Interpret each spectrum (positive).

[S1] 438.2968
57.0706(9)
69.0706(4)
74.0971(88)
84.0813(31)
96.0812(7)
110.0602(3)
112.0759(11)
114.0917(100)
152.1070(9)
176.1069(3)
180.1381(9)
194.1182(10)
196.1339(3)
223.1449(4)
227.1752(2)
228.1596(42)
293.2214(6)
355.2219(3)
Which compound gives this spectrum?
Ranked ion formulas (unconfirmed): C21H45NO6P+, score 0.62; C23H40N3O5+, score 0.37. The first would be C21H44NO6P as [M+H]+. Under C21H45NO6P+: fragment formulas: 228.1596 C12H22NO3+, 194.1182 C11H16NO2+, 180.1381 C11H18NO+, 152.1070 C9H14NO+, 114.0917 C6H12NO+, 112.0759 C6H10NO+, 96.0812 C6H10N+, 84.0813 C5H10N+, 74.0971 C4H12N+, 57.0706 C4H9+. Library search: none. RT = 336 s

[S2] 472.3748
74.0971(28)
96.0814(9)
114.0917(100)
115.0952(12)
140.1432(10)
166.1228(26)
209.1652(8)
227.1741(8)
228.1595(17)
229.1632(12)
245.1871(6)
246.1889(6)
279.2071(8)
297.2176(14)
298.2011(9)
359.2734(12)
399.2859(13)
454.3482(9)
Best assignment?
Ion formula probably C25H50N3O5+. Estimated probability 0.56. RT = 334 s.
Fragment ions: 399.2859 = C21H39N2O5+ (C4H11N lost); 297.2176 = C16H29N2O3+; 245.1871 = C12H25N2O3+; 228.1595 = C12H22NO3+; 209.1652 = C12H21N2O+; 166.1228 = C10H16NO+; 140.1432 = C9H18N+; 114.0917 = C6H12NO+; 96.0814 = C6H10N+; 74.0971 = C4H12N+

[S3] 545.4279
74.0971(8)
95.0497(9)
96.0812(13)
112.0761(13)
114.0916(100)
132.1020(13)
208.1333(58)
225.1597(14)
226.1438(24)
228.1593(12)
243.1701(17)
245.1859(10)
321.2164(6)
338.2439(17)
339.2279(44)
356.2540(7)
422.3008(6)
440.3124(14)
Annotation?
By mass alone: 132.1020 C6H14NO2+, 114.0916 C6H12NO+, 112.0761 C6H10NO+, 96.0812 C6H10N+, 95.0497 C6H7O+, 74.0971 C4H12N+. No formula scored well. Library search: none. RT = 324 s

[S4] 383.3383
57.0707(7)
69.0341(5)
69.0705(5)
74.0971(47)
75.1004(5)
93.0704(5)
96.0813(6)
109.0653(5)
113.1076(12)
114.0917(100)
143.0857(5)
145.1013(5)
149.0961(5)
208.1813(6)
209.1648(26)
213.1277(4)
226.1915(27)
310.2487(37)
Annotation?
By mass alone: 114.0917 C6H12NO+, 113.1076 C6H13N2+, 96.0813 C6H10N+, 74.0971 C4H12N+, 69.0341 C4H5O+. No formula scored well. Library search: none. RT = 329 s

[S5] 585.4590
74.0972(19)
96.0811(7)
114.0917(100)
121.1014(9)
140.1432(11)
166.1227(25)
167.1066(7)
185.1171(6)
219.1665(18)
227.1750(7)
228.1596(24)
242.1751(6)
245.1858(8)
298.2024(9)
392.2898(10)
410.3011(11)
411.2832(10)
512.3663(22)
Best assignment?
By mass alone: 121.1014 C9H13+, 114.0917 C6H12NO+, 96.0811 C6H10N+. No formula scored well. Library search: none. RT = 348 s

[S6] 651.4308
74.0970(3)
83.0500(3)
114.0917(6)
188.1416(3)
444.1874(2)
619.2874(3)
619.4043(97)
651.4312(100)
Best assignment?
By mass alone: 114.0917 C6H12NO+. Ranked ion formulas (unconfirmed): C32H60N4NaO8+, score 0.13. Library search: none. RT = 321 s

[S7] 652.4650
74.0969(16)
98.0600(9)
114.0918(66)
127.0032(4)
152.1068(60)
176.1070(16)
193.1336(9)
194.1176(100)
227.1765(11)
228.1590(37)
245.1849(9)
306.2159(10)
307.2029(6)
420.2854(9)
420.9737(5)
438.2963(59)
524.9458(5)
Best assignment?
By mass alone: 114.0918 C6H12NO+, 98.0600 C5H8NO+, 74.0969 C4H12N+. No formula scored well. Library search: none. RT = 344 s

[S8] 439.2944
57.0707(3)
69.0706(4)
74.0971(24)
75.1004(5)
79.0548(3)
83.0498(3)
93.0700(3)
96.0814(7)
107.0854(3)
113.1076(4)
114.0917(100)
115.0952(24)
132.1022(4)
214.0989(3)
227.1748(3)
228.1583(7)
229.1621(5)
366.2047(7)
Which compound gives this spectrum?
By mass alone: 114.0917 C6H12NO+, 96.0814 C6H10N+, 74.0971 C4H12N+. No formula scored well. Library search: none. RT = 313 s

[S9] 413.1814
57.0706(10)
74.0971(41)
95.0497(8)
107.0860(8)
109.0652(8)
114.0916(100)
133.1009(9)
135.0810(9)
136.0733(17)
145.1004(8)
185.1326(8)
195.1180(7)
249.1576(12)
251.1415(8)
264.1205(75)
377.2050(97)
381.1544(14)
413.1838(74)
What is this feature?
Losses from the precursor: HCl to 377.2050. By mass alone: 135.0810 C9H11O+, 114.0916 C6H12NO+, 109.0652 C7H9O+, 107.0860 C8H11+, 95.0497 C6H7O+, 74.0971 C4H12N+. No formula scored well. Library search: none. RT = 345 s

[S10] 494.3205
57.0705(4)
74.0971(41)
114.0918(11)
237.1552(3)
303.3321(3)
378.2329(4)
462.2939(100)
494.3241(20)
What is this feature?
By mass alone: 114.0918 C6H12NO+, 74.0971 C4H12N+. No formula scored well. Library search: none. RT = 324 s

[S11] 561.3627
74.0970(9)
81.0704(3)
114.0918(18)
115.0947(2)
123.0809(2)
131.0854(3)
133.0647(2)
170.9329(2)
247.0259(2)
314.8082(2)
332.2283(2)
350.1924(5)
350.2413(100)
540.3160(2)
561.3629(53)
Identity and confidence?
By mass alone: 114.0918 C6H12NO+, 74.0970 C4H12N+. No formula scored well. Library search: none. RT = 325 s

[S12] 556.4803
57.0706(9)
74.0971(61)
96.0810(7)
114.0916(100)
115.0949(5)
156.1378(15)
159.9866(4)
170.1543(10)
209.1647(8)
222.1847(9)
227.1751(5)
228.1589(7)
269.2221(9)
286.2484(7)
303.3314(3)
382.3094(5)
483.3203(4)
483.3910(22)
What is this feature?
By mass alone: 170.1543 C10H20NO+, 114.0916 C6H12NO+, 96.0810 C6H10N+, 74.0971 C4H12N+. No formula scored well. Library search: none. RT = 348 s

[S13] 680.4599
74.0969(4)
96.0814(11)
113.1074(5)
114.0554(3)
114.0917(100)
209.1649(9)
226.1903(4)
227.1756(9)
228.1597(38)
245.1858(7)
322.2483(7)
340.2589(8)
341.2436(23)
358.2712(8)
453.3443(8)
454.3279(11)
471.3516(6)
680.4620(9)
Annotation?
By mass alone: 114.0917 C6H12NO+, 96.0814 C6H10N+. No formula scored well. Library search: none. RT = 328 s

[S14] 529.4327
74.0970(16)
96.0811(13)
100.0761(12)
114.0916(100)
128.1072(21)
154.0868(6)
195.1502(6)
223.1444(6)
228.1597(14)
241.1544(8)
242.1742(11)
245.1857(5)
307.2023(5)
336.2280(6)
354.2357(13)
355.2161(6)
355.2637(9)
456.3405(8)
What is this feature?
By mass alone: 154.0868 C8H12NO2+, 128.1072 C7H14NO+, 114.0916 C6H12NO+, 100.0761 C5H10NO+, 96.0811 C6H10N+, 74.0970 C4H12N+. No formula scored well. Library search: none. RT = 342 s

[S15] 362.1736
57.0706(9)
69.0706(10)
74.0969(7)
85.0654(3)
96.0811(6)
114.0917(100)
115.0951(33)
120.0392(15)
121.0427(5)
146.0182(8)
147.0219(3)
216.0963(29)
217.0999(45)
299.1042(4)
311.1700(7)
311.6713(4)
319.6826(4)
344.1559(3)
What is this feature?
By mass alone: 114.0917 C6H12NO+, 96.0811 C6H10N+, 74.0969 C4H12N+. No formula scored well. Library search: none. RT = 344 s

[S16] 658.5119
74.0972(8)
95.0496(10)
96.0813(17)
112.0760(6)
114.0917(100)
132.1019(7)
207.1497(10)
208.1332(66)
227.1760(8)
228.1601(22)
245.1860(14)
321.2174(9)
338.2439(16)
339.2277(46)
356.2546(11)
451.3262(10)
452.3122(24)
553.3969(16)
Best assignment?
By mass alone: 132.1019 C6H14NO2+, 114.0917 C6H12NO+, 112.0760 C6H10NO+, 96.0813 C6H10N+, 95.0496 C6H7O+. No formula scored well. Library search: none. RT = 338 s

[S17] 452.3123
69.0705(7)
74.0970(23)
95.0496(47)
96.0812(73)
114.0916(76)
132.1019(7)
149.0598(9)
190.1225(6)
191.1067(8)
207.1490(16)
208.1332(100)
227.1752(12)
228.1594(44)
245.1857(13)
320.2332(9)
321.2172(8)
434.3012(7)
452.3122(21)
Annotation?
C24H42N3O5+; most likely C24H41N3O5 as [M+H]+. No structure assigned. Estimated probability 0.79. RT = 340 s.
Fragment ions: 452.3122 = precursor; 228.1594 = C12H22NO3+; 227.1752 = C12H23N2O2+; 208.1332 = C12H18NO2+; 207.1490 = C12H19N2O+; 191.1067 = C12H15O2+; 190.1225 = C12H16NO+; 149.0598 = C9H9O2+; 132.1019 = C6H14NO2+; 114.0916 = C6H12NO+; 96.0812 = C6H10N+; 95.0496 = C6H7O+; 74.0970 = C4H12N+; 69.0705 = C5H9+

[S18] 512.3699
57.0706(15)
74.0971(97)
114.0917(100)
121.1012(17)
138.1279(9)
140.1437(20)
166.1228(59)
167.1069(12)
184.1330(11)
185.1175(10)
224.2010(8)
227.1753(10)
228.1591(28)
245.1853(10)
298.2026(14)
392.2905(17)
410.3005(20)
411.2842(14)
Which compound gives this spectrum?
By mass alone: 166.1228 C10H16NO+, 140.1437 C9H18N+, 138.1279 C9H16N+, 121.1012 C9H13+, 114.0917 C6H12NO+, 74.0971 C4H12N+. No formula scored well. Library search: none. RT = 348 s

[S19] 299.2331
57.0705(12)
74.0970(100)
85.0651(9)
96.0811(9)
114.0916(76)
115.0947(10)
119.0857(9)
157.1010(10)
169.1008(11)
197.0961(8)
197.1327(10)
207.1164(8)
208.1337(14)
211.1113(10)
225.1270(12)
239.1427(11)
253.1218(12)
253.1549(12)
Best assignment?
C16H31N2O3+; most likely C16H30N2O3 as [M+H]+. No structure assigned. A better scan would help confirm this. Estimated probability 0.86. RT = 310 s.
Fragment ions: 157.1010 = C12H13+; 119.0857 = C9H11+; 114.0916 = C6H12NO+; 96.0811 = C6H10N+; 85.0651 = C5H9O+; 74.0970 = C4H12N+; 57.0705 = C4H9+

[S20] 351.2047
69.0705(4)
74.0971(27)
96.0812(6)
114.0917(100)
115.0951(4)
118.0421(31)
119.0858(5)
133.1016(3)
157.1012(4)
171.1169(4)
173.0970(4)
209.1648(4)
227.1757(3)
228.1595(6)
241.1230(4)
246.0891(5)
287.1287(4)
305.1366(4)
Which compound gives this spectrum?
By mass alone: 114.0917 C6H12NO+, 96.0812 C6H10N+, 74.0971 C4H12N+. No formula scored well. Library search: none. RT = 322 s

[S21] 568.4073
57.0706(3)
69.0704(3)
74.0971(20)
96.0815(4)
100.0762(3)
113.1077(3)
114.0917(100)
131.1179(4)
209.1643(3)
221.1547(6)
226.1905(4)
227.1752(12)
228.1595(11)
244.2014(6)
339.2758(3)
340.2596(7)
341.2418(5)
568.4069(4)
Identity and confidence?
Ion formula probably C29H54N5O6+. Another ion of the same compound would help confirm this. Estimated probability 0.89. RT = 321 s.
Fragment ions: 568.4069 = precursor; 340.2596 = C18H34N3O3+; 228.1595 = C12H22NO3+; 227.1752 = C12H23N2O2+; 221.1547 = C14H21O2+; 131.1179 = C6H15N2O+; 114.0917 = C6H12NO+; 74.0971 = C4H12N+

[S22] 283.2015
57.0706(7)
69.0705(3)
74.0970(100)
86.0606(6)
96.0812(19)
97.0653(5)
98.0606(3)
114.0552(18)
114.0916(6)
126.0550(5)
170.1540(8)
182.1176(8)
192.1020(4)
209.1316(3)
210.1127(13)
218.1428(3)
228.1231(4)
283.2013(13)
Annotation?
C15H27N2O3+; most likely C15H26N2O3 as [M+H]+. No structure assigned. Estimated probability 0.74. RT = 336 s.
Fragment ions: 283.2013 = precursor; 210.1127 = C11H16NO3+ (C4H11N lost); 182.1176 = C10H16NO2+; 170.1540 = C10H20NO+; 126.0550 = C6H8NO2+; 114.0916 = C6H12NO+; 114.0552 = C5H8NO2+; 97.0653 = C6H9O+; 96.0812 = C6H10N+; 86.0606 = C4H8NO+; 74.0970 = C4H12N+; 57.0706 = C4H9+

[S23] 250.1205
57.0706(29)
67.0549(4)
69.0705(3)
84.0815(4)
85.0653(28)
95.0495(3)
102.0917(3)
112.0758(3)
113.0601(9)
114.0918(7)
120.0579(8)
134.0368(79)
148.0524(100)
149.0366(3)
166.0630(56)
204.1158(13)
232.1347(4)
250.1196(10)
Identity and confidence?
Ion formula probably C11H21ClNO3+. Estimated probability 0.65. RT = 320 s.
Fragment ions: 250.1196 = precursor; 204.1158 = C10H19ClNO+ (CH2O2 lost); 166.0630 = C6H13ClNO2+ (C5H8O lost); 148.0524 = C6H11ClNO+; 134.0368 = C5H9ClNO+; 120.0579 = C5H11ClN+; 114.0918 = C6H12NO+; 113.0601 = C6H9O2+; 85.0653 = C5H9O+; 84.0815 = C5H10N+; 67.0549 = C5H7+; 57.0706 = C4H9+

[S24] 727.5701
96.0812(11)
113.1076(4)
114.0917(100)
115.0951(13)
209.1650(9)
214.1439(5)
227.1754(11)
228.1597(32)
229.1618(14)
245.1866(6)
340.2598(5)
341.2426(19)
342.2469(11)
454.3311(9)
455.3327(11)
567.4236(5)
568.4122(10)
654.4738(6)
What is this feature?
By mass alone: 114.0917 C6H12NO+, 96.0812 C6H10N+. No formula scored well. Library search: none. RT = 330 s

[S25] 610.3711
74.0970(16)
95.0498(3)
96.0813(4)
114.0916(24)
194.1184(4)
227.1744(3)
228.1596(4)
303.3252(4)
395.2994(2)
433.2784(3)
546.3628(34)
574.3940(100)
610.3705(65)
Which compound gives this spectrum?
By mass alone: 114.0916 C6H12NO+, 74.0970 C4H12N+. No formula scored well. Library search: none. RT = 310 s

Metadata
Source given for the study: environmental samples
Mass spectrometer: Q Exactive
Material: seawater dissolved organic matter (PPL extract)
Method: LC-MS/MS positive mode, Q Exactive
Setting: shipboard incubation experiment
Data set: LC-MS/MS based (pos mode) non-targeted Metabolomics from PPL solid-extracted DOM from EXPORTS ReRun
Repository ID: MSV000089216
